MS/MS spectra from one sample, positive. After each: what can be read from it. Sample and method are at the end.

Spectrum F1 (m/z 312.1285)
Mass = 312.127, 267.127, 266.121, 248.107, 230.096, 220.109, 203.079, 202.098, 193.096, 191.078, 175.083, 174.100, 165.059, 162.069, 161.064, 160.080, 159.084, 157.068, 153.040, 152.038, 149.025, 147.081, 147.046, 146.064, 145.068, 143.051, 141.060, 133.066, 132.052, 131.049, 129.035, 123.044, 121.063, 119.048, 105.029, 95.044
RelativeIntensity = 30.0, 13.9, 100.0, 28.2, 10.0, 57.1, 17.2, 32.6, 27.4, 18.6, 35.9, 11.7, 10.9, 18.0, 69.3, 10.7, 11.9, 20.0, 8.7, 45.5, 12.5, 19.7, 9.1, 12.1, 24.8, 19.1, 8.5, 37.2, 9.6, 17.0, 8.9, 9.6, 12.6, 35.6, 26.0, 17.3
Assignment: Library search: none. No confident formula. By mass alone: 123.044 C7H7O2+. RT 2.2 min.

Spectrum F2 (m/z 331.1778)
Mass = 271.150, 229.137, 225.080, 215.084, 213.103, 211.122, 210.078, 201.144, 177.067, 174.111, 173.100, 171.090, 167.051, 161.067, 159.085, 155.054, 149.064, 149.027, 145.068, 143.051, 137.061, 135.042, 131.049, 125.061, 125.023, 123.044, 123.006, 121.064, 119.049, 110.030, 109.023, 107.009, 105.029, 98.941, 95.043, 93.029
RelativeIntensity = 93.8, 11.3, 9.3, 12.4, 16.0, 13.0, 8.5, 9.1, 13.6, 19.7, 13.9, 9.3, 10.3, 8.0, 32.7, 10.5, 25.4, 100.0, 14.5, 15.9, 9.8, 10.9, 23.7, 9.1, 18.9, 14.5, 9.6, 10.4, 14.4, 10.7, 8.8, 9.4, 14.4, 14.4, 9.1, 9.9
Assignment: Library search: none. No confident formula. By mass alone: 125.023 C6H5O3+, 123.044 C7H7O2+, 119.049 C8H7O+. RT 2.7 min.

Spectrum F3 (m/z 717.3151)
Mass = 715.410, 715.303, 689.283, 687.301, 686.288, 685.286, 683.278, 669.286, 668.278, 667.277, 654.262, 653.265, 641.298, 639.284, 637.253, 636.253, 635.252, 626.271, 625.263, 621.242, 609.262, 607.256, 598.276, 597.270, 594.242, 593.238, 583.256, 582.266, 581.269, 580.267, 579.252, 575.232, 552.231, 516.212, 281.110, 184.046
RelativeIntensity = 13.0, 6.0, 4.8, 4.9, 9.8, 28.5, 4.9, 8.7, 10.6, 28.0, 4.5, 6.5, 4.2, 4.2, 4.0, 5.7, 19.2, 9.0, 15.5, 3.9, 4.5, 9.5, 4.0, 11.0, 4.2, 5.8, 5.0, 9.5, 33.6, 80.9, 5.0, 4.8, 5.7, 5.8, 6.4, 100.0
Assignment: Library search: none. Formula candidates: C39H49N4O5S2+ (score 0.78, explains 81%). Top candidate: [M+H]+ of C39H48N4O5S2. Assuming C39H49N4O5S2+: assigned ions: 689.283 C37H45N4O5S2+, 687.301 C38H47N4O4S2+, 685.286 C38H45N4O4S2+, 667.277 C38H43N4O3S2+, 641.298 C37H45N4O2S2+, 637.253 C33H41N4O5S2+, 635.252 C37H39N4O2S2+, 626.271 C33H44N3O5S2+, 609.262 C37H41N2O2S2+, 594.242 C35H36N3O4S+, 582.266 C36H40NO4S+, 580.267 C32H42N3O3S2+, 579.252 C36H39N2OS2+, 575.232 C31H35N4O5S+, 552.231 C33H34N3O3S+, 184.046 C5H14NO2S2+. Mass differences fit CH4O to 685.286. RT 3.6 min.

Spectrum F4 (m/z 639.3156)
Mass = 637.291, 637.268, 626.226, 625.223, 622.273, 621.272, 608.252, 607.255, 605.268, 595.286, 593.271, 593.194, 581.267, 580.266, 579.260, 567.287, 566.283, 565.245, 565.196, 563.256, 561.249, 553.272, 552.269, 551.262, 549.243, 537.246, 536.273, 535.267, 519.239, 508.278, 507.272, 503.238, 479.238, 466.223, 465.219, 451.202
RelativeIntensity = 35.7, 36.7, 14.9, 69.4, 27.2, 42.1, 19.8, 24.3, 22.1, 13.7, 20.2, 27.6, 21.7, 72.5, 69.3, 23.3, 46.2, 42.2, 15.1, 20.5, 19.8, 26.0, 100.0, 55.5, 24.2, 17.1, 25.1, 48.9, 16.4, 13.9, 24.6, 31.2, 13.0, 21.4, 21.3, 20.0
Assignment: Tentative composition C34H48NaO10+. RT 4.2 min.

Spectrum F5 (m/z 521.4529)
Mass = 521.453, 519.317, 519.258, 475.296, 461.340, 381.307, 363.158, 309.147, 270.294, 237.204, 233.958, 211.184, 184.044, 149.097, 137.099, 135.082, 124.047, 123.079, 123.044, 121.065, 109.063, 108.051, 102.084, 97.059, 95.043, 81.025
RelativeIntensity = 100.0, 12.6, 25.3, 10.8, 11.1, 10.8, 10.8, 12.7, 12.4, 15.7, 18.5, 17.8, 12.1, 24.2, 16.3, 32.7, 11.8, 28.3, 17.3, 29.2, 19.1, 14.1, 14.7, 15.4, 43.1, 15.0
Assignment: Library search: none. No confident formula. By mass alone: 123.044 C7H7O2+, 121.065 C8H9O+. RT 5.1 min.

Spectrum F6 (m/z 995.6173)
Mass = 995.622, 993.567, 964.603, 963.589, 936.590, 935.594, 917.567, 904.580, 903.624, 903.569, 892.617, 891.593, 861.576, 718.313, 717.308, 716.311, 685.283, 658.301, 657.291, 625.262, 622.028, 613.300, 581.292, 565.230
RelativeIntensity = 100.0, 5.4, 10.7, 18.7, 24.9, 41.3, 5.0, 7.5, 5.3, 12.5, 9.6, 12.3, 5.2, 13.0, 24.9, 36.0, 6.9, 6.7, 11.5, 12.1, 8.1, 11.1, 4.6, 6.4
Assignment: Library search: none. No confident formula. Mass differences fit CH4O to 963.589, C2H4O2 to 935.594, C6H6 to 917.567. RT 8.3 min.

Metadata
Species: Pseudo-nitzschia multistriata
Acquired on: impact HD
Material: cells (endometabolome)
Data set: Pseudo-nitzschia multistriata
